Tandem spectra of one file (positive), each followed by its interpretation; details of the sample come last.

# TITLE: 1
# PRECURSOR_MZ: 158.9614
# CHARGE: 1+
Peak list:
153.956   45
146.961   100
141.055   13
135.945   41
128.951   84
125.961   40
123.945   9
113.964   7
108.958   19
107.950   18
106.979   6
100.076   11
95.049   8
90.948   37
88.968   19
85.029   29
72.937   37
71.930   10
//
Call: Reads as inorganic or metal-containing ion. It comes off at 3.3 min.

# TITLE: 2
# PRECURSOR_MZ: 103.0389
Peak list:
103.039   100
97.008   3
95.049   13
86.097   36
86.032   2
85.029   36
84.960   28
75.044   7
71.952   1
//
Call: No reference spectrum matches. No confident formula. Losses from the precursor: H2O to 85.029, CO to 75.044. Low-mass fragments fit 85.029 C4H5O2+, 75.044 C3H7O2+. It comes off at 3.4 min.

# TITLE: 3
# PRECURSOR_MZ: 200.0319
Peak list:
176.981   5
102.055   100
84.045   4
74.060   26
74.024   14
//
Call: [M+H]+ of C4H10NO6P, probably o-phosphohomoserine, NC(CCOP(=O)(O)O)C(=O)O. Class: Carboxylic acids and derivatives. It comes off at 3.1 min.
Chance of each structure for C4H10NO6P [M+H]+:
- o-phosphohomoserine, NC(CCOP(=O)(O)O)C(=O)O, p=0.74
- phosphono (2S)-2-amino-4-hydroxybutanoate, NC(CCO)C(=O)OP(=O)(O)O, p=0.04
- other, p=0.22
Fragment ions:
- 74.024 = C2H4NO2+
- 74.060 = C3H8NO+
- 84.045 = C4H6NO+
- 102.055 = C4H8NO2+ from *CCC(N)C(=O)O

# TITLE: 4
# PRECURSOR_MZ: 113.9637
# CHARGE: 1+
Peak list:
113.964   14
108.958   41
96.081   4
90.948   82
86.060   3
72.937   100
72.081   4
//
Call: Probably not a sample metabolite as such: iron adduct ion, FeC2H4NO+. It comes off at 3.3 min.

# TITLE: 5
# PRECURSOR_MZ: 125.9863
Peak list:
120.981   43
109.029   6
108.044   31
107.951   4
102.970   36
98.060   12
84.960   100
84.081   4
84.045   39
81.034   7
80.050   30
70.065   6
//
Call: Probably not a sample metabolite as such: calcium adduct ion, CaC3H4NO2+. It comes off at 3.4 min.

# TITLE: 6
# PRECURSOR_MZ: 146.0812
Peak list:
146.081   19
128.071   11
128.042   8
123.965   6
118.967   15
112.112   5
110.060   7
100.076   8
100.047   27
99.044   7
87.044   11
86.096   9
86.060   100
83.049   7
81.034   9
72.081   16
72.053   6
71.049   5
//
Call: [M+H]+ of C6H11NO3; best candidate, uncertain: 4-acetamidobutanoate, CC(=O)NCCCC(=O)O. It comes off at 3.2 min.
Chance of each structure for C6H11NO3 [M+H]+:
- 4-acetamidobutanoate, CC(=O)NCCCC(=O)O, p=0.56
- other, p=0.44
Fragment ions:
- 71.049 = C4H7O+
- 72.081 = C4H10N+
- 81.034 = C5H5O+
- 83.049 = C5H7O+
- 86.060 = C4H8NO+
- 87.044 = C4H7O2+
- 99.044 = C5H7O2+
- 100.076 = C5H10NO+
- 110.060 = C6H8NO+
- 128.071 = C6H10NO2+
- 146.081 = precursor

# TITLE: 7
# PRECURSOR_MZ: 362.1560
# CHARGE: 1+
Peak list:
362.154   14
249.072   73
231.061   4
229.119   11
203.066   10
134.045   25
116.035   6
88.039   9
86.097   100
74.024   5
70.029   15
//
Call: [M+H]+ of C14H23N3O8; a weak lead is Ile-Asp-Asp, CCC(C)C(N)C(=O)NC(CC(=O)O)C(=O)NC(CC(=O)O)C(=O)O or something close to it. It comes off at 3.0 min.
Chance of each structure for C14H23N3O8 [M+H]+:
- Ile-Asp-Asp, CCC(C)C(N)C(=O)NC(CC(=O)O)C(=O)NC(CC(=O)O)C(=O)O, p=0.04
- CC(C)CC(N)C(=O)NC(CC(=O)NC(CC(=O)O)C(=O)O)C(=O)O (in silico), p=0.04
- Leu-Asp-Asp, CC(C)CC(N)C(=O)NC(CC(=O)O)C(=O)NC(CC(=O)O)C(=O)O, p=0.03
- other, p=0.89
Fragment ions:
- 70.029 = C3H4NO+
- 74.024 = C2H4NO2+
- 86.097 = C5H12N+
- 88.039 = C3H6NO2+
- 116.035 = C4H6NO3+
- 134.045 = C4H8NO4+
- 203.066 = C7H11N2O5+
- 229.119 = C10H17N2O4+
- 249.072 = C8H13N2O7+
- 362.154 = precursor

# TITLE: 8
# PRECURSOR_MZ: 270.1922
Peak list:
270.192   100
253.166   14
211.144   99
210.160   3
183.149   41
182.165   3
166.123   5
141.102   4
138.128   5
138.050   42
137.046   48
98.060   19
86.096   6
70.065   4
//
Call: [M+H]+ of C12H23N5O2; a weak lead is cyclo(L-Leu-Arg), CC(C)CC1NC(=O)C(CCCNC(=N)N)NC1=O or something close to it. Class: Carboxylic acids and derivatives. It comes off at 3.4 min.
Chance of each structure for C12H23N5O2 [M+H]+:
- cyclo(L-Leu-Arg), CC(C)CC1NC(=O)C(CCCNC(=N)N)NC1=O, p=0.62
- CCC(C)C1NC(=O)C(CCCNC(=N)N)NC1=O (in silico), p=0.05
- other, p=0.33
Fragment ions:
- 86.096 = C5H12N+
- 98.060 = C5H8NO+
- 137.046 = C5H5N4O+
- 138.128 = C9H16N+
- 141.102 = C7H13N2O+
- 166.123 = C10H16NO+
- 183.149 = C10H19N2O+
- 211.144 = C11H19N2O2+
- 253.166 = C12H21N4O2+
- 270.192 = precursor

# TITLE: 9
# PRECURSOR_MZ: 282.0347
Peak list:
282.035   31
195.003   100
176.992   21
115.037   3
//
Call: [M+Na]+ of C6H14NO8P; best candidate, uncertain: glycero-3-phosphoserine, NC(COP(=O)(O)OCC(O)CO)C(=O)O. It comes off at 3.4 min.
Chance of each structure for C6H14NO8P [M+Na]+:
- glycero-3-phosphoserine, NC(COP(=O)(O)OCC(O)CO)C(=O)O, p=0.68
- NC(COP(=O)(O)OC(CO)CO)C(=O)O, p=0.07
- other, p=0.25
Fragment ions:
- 176.992 = C3H7NaO5P+
- 195.003 = C3H9NaO6P+
- 282.035 = precursor

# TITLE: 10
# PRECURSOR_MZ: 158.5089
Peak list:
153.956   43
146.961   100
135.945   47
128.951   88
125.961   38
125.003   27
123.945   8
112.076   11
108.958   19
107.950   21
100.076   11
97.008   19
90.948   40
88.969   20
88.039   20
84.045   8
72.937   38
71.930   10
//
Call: Reads as inorganic or metal-containing ion. It comes off at 3.5 min.

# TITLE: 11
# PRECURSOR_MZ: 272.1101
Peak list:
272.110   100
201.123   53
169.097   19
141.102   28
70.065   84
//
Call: The ion is C10H19NNaO6+. This ion alone may not settle the call. It comes off at 3.0 min.

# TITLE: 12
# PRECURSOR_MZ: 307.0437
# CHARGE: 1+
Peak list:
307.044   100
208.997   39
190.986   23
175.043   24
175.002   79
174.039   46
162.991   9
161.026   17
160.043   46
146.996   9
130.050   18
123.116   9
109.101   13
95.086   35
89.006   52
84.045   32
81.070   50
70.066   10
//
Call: [M+K]+ of C10H12N4O5; best candidate, uncertain: Inosine, O=c1nc[nH]c2c1ncn2C1OC(CO)C(O)C1O. This ion alone may not settle the call. It comes off at 3.2 min.
Fragment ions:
- 70.066 = C4H8N+
- 81.070 = C6H9+
- 84.045 = C4H6NO+
- 95.086 = C7H11+
- 130.050 = C5H8NO3+
- 146.996 = C5H4KN2O+
- 162.991 = C5H4KN2O2+
- 174.039 = C4H6N4O4+•
- 175.002 = C5H4KN4O+
- 190.986 = C6H4KN2O3+
- 208.997 = C6H6KN2O4+
- 307.044 = precursor

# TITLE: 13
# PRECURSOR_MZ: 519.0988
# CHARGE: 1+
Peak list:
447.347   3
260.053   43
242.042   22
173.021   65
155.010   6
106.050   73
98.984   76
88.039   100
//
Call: [2M+H]+ of C6H14NO8P; best candidate, uncertain: glycero-3-phosphoserine, NC(COP(=O)(O)OCC(O)CO)C(=O)O. Class: Glycerophospholipids. This ion alone may not settle the call. It comes off at 3.4 min.
Fragment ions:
- 88.039 = C3H6NO2+
- 98.984 = H4O4P+
- 106.050 = C3H8NO3+
- 155.010 = C3H8O5P+
- 173.021 = C3H10O6P+
- 242.042 = C6H13NO7P+
- 260.053 = C6H15NO8P+

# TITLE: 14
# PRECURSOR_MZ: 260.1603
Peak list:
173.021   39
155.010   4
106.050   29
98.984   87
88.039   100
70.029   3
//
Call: Ion formula probably C11H22N3O4+. It comes off at 3.4 min.
Fragment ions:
- 88.039 = C3H6NO2+
- 106.050 = C3H8NO3+

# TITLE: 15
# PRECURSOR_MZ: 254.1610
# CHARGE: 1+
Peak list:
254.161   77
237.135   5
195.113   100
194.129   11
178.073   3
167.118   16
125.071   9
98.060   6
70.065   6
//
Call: [M+H]+ of C11H19N5O2; a weak lead is Verpacamide A, NC(N)=NCCCC1NC(=O)C2CCCN2C1=O or something close to it. Class: Carboxylic acids and derivatives. It comes off at 3.2 min.
Chance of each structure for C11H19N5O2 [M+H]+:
- Verpacamide A, NC(N)=NCCCC1NC(=O)C2CCCN2C1=O, p=0.60
- other, p=0.40
Fragment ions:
- 70.065 = C4H8N+
- 98.060 = C5H8NO+
- 125.071 = C6H9N2O+
- 167.118 = C9H15N2O+
- 194.129 = C10H16N3O+
- 195.113 = C10H15N2O2+
- 237.135 = C11H17N4O2+
- 254.161 = precursor

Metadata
Organism or sample type: Ampelomyces
Instrument: Q Exactive
Preparation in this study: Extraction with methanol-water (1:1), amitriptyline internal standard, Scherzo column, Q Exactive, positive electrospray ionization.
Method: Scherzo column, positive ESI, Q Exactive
Extract: methanol-water (1:1)
Material: fungal Mycelia
Study: Tomato Endophyte Positive Mode
Repository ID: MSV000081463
